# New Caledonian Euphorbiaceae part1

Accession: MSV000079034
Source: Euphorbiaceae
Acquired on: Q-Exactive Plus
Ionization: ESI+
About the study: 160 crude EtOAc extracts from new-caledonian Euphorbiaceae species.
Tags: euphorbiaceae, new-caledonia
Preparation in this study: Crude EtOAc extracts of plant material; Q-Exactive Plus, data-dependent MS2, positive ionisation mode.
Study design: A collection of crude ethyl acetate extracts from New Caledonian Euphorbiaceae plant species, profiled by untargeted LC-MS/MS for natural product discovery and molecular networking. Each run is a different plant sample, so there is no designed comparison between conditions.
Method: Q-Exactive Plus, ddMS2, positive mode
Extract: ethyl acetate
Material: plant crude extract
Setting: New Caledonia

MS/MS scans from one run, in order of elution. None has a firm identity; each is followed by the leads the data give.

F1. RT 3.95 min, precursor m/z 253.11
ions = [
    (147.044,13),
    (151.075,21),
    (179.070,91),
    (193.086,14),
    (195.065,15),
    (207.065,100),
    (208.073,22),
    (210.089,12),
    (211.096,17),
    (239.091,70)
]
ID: Likely calcium adduct ion: CaC12H21O3+. (p = 0.69)

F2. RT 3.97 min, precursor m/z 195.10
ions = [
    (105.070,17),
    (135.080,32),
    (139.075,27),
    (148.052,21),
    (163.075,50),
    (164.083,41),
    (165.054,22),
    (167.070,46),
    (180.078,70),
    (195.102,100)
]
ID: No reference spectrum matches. Formula: undetermined. Small ions: 105.070 C8H9+.

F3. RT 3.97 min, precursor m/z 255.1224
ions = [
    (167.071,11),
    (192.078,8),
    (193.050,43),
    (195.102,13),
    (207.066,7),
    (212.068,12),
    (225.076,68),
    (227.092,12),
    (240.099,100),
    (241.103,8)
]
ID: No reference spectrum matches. Formula: undetermined.
